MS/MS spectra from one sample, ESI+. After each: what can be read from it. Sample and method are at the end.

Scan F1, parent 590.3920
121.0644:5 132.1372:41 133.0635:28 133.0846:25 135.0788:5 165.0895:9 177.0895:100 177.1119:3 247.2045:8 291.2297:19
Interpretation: By mass alone: 133.0846 C6H13O3+, 132.1372 C7H18NO+. Commonly read as 133.0846 (polyethylene glycol unit), though other structures fit. Ranked ion formulas (unconfirmed): C34H57NO5P+ (score 0.25, explains 82%). RT = 22.8 min

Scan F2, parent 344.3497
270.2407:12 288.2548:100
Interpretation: Ion formula probably C21H46NO2+. Much of the strong signal is not assigned to this ion. RT = 22.9 min

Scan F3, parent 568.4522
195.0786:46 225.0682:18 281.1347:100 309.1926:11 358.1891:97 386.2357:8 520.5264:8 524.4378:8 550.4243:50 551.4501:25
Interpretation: Ion formula probably C33H62NO6+. A better scan would help confirm this. RT = 22.1 min

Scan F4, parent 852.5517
115.0747:60[C6H11O2+] 184.0718:100[C5H15NO4P+] 189.0938:8 281.0648:7 286.9884:99[C9H5NO10+•] 558.7777:6 653.5449:16 664.4403:6 731.3187:6 828.3779:6
Interpretation: Ion formula probably C43H83NO13P+. A better scan would help confirm this. RT = 24.3 min

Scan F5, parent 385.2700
91.0536:34[C7H7+] 93.0692:38[C7H9+] 95.0849:24[C7H11+] 105.0691:27[C8H9+] 119.0847:31[C9H11+] 131.0845:28[C10H11+] 133.1001:22[C10H13+] 233.1492:25 315.2266:100 341.2083:23[C22H29O3+]
Interpretation: Ion formula C25H37O3+; adduct and structure open. RT = 23.9 min

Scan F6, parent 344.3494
270.2773:15[C17H36NO+] 288.2875:100[C17H38NO2+] 344.3497:75[C21H46NO2+ (precursor)]
Interpretation: Ion formula probably C21H46NO2+. RT = 21.9 min

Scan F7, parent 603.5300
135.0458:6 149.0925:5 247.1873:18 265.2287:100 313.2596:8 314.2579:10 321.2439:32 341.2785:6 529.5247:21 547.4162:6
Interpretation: Ion formula probably C39H71O4+. RT = 26.0 min

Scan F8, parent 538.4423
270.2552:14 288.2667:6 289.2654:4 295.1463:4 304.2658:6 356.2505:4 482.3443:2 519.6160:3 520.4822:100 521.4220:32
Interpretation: Ion formula probably C32H60NO5+. A better scan would help confirm this. RT = 25.9 min

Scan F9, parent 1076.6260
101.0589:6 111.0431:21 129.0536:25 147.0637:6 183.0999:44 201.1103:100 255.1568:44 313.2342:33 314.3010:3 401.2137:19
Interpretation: By mass alone: 129.0536 C6H9O3+, 111.0431 C6H7O2+, 101.0589 C5H9O2+. RT = 25.0 min

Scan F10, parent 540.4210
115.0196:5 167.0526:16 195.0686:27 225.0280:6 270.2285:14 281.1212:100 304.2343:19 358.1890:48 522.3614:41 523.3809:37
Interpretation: Ion formula probably C31H58NO6+. RT = 21.8 min

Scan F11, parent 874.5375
162.0543:5[C9H8NO2+] 184.0717:100[C5H15NO4P+] 222.0120:12 233.1492:6 259.1671:14[C17H23O2+] 298.0383:5 440.4754:5 521.0457:5 578.1921:5 747.9781:5
Interpretation: Ion formula probably C45H81NO13P+. Another ion of the same compound would help confirm this. RT = 23.5 min

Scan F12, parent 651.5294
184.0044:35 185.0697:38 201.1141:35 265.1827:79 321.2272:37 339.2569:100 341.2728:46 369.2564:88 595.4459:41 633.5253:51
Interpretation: Ion formula C43H71O4+; adduct and structure open. A better scan would help confirm this. Much of the strong signal is not assigned to this ion. RT = 24.8 min

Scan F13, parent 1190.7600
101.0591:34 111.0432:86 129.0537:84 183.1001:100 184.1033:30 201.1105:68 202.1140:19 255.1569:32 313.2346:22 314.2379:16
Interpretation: Ion formula probably C63H106N5O16+. The selected precursor is its M+2 isotope peak. RT = 25.1 min

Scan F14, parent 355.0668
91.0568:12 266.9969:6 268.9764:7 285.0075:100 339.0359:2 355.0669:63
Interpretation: Likely siloxane background ion. RT = 21.4 min

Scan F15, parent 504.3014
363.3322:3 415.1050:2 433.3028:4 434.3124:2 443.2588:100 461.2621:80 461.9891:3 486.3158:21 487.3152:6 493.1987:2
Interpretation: Ion formula C23H48NNaO7P+; adduct and structure open. A better scan would help confirm this. Much of the strong signal is not assigned to this ion. RT = 22.1 min

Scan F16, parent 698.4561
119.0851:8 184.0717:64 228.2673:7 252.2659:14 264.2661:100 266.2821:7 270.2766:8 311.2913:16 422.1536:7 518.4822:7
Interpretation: Ranked ion formulas (unconfirmed): C41H64NO8+ (score 0.60, explains 67%). If right, neutral C41H63NO8, [M+H]+. Assuming C41H64NO8+: fragments: 311.2913 C20H39O2+, 270.2766 C17H36NO+, 266.2821 C18H36N+, 264.2661 C18H34N+, 252.2659 C17H34N+, 228.2673 C15H34N+, 119.0851 C9H11+. RT = 23.8 min

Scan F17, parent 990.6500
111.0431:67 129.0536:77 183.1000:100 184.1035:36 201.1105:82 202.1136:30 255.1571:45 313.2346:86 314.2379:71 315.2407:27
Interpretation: By mass alone: 129.0536 C6H9O3+, 111.0431 C6H7O2+. RT = 25.1 min

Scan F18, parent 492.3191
95.0848:5[C7H11+] 155.0095:4 210.1835:48[C13H24NO+] 211.1871:14 227.2098:4 270.2769:3 283.2604:3 320.3284:100[C22H42N+] 338.3388:39[C22H44NO+] 418.3043:5
Interpretation: Ion formula probably C28H47NO4P+. Another ion of the same compound would help confirm this. RT = 23.7 min

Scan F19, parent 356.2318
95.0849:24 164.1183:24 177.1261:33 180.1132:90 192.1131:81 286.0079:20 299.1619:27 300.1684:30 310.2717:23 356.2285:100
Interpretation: By mass alone: 95.0849 C7H11+. RT = 23.2 min

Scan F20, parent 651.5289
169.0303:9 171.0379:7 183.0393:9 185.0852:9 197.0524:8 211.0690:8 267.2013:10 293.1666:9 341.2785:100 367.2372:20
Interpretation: Ion formula C43H71O4+; adduct and structure open. A better scan would help confirm this. Much of the strong signal is not assigned to this ion. RT = 26.0 min

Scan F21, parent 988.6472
101.0589:11[C5H9O2+] 111.0432:37[C6H7O2+] 129.0536:47[C6H9O3+] 147.0639:13[C6H11O4+] 183.1000:73[C10H15O3+] 201.1104:58[C10H17O4+] 255.1568:37[C14H23O4+] 313.2347:100[C18H33O4+] 401.2137:8[C20H33O8+] 513.3383:4
Interpretation: Ion formula probably C52H94NO16+. RT = 25.0 min

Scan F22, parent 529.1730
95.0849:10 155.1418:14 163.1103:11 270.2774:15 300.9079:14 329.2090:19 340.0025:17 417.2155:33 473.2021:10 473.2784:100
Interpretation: By mass alone: 163.1103 C11H15O+, 155.1418 C10H19O+, 95.0849 C7H11+. RT = 22.3 min

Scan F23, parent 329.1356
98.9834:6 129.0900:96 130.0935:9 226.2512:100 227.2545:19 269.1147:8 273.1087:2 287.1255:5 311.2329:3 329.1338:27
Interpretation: Ion formula probably C19H21O5+. A better scan would help confirm this. RT = 22.7 min

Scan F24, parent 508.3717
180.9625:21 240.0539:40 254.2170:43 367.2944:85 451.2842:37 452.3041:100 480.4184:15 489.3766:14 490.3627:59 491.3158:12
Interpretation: Ion formula probably C26H55NO6P+. RT = 22.7 min

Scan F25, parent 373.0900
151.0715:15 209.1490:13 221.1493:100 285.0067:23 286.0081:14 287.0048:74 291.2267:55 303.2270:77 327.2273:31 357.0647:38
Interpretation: Unassigned. RT = 21.4 min

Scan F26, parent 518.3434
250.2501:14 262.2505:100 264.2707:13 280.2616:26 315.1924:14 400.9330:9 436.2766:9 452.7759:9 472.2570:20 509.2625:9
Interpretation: Ranked ion formulas (unconfirmed): C30H48NO6+ (score 0.30, explains 39%). RT = 22.2 min

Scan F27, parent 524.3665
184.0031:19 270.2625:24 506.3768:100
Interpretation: Ion formula probably C26H55NO7P+. A better scan would help confirm this. Much of the strong signal is not assigned to this ion. RT = 21.4 min

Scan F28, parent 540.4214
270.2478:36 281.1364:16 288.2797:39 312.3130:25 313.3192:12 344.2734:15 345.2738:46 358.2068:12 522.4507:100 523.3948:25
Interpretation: Ion formula probably C31H58NO6+. A better scan would help confirm this. RT = 25.4 min

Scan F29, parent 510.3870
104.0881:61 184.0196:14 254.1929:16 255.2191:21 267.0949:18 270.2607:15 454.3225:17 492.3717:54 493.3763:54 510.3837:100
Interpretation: Ion formula C26H57NO6P+; adduct and structure open. A better scan would help confirm this. RT = 23.3 min

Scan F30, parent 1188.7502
101.0590:13[C5H9O2+] 111.0432:44[C6H7O2+] 129.0536:52[C6H9O3+] 147.0640:14[C6H11O4+] 183.1001:82[C10H15O3+] 201.1105:78[C10H17O4+] 255.1570:60[C14H23O4+] 313.2349:100[C18H33O4+] 401.2136:12[C20H33O8+] 513.3379:6
Interpretation: Ion formula probably C63H106N5O16+. A better scan would help confirm this. RT = 25.0 min

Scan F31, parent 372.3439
129.0900:46[C7H13O2+] 270.2770:33[C17H36NO+] 316.3190:1 372.3441:100[C22H46NO3+ (precursor)]
Interpretation: Ion formula C22H46NO3+; adduct and structure open. A better scan would help confirm this. RT = 26.0 min

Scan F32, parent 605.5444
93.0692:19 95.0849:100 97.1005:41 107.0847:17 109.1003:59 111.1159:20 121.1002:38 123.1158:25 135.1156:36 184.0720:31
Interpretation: Ranked ion formulas (unconfirmed): C39H73O4+ (score 0.86, explains 89%). Assuming C39H73O4+: fragment formulas: 135.1156 C10H15+, 123.1158 C9H15+, 121.1002 C9H13+, 111.1159 C8H15+, 109.1003 C8H13+, 107.0847 C8H11+, 97.1005 C7H13+, 95.0849 C7H11+, 93.0692 C7H9+. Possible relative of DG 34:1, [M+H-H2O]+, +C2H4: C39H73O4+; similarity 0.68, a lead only. RT = 22.4 min

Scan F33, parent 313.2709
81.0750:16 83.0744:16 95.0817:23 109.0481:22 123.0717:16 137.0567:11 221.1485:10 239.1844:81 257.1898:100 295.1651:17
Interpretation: Ion formula C19H37O3+; adduct and structure open. A better scan would help confirm this. Much of the strong signal is not assigned to this ion. RT = 21.8 min

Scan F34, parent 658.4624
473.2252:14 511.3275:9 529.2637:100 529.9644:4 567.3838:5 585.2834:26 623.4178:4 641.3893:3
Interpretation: Ion formula C39H64NO7+; adduct and structure open. A better scan would help confirm this. Much of the strong signal is not assigned to this ion. RT = 21.7 min

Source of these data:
Sample origin: Homo sapiens
Acquired on: LTQ Orbitrap Velos
Preparation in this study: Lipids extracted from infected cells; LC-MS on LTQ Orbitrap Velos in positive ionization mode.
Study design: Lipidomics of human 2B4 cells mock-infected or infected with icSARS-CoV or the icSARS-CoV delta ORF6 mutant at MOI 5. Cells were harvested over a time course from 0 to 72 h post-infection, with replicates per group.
This injection: time: 36 h post-infection; material: cells; dose: MOI 5; treatment: icSARS-CoV infection; strain: 2B4; method: lipidomics, positive ionization, LTQ Orbitrap Velos
Study: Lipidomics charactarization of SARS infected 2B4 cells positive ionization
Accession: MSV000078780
